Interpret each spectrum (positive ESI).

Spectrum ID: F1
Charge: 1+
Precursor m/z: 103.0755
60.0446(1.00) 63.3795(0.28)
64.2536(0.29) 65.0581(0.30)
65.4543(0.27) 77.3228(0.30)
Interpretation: Ion formula C5H11O2+; adduct and structure open. A better scan would help confirm this. Some main peaks are unassigned, so the spectrum may be mixed. Eluted at 48 s. CE 35.

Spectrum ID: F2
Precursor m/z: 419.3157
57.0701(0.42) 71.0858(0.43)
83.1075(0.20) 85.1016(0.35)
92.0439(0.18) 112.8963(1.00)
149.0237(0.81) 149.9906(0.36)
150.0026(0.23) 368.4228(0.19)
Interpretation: Best ion formula, uncertain: C26H43O4+. The call may need more than this one scan. Some main peaks are unassigned, so the spectrum may be mixed. Eluted at 49 s. CE 35.

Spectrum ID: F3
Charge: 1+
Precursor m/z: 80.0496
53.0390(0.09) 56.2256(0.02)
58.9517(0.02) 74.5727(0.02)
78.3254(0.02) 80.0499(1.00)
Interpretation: Precursor loses HCN to 53.0390. Ion formula C5H6N+; adduct and structure open. A better scan would help confirm this. Estimated probability 0.98. Eluted at 50 s. CE 35.

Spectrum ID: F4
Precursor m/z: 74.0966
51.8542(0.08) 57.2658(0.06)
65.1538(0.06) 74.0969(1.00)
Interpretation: Ion formula C4H12N+; adduct and structure open. May be an in-source fragment. Eluted at 50 s. CE 35.

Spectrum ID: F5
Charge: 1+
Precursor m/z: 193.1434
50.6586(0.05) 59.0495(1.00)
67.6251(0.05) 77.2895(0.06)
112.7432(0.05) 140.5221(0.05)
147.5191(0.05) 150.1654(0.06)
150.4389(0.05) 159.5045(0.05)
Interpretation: Ion formula C9H21O4+; adduct and structure open. Estimated probability 0.96. Eluted at 50 s. CE 35.

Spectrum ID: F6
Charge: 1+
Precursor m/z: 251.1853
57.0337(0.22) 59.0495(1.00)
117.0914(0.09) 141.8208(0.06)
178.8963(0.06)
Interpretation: [M+H]+ of C12H26O5; best candidate, uncertain: Tetrapropylene glycol, CC(O)COC(C)COC(C)COC(C)CO. Likely class: Organooxygen compounds. Estimated probability 0.52. Eluted at 50 s. CE 35.
Structure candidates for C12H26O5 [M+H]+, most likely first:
Tetrapropylene glycol, CC(O)COC(C)COC(C)COC(C)CO (52%)
CC(O)COC(C)COCC(C)OCC(C)O (6%)
1-[2-[2-(2-hydroxypropoxy)propoxy]propoxy]propan-2-ol, CC(O)COCC(C)OCC(C)OCC(C)O (5%)
CC(O)COCC(C)OC(C)COCC(C)O (5%)
3-[3-[3-(3-hydroxypropoxy)propoxy]propoxy]propan-1-ol, OCCCOCCCOCCCOCCCO (5%)
none of these (27%)

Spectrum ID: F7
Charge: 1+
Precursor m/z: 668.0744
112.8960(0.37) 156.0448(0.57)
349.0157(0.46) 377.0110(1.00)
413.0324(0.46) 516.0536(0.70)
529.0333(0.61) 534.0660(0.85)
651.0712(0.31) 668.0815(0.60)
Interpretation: Tentative formulas, best first: C18H28N3O20P2+ (79% of fragment height). Top candidate: [M+H]+ of C18H27N3O20P2. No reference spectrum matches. Eluted at 51 s. CE 35.

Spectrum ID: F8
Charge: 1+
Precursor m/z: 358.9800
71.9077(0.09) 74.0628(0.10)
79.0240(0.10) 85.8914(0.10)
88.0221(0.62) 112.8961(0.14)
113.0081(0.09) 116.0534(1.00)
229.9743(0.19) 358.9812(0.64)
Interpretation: Likely aluminium adduct ion: AlC15H8O7S+. Estimated probability 0.62. Eluted at 51 s. CE 35.

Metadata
Organism: Vibrio cholerae
MS platform: Thermo Fusion Orbitrap
Material: bacterial cells
Strain: N16961 background
Method: hilic pos
Sample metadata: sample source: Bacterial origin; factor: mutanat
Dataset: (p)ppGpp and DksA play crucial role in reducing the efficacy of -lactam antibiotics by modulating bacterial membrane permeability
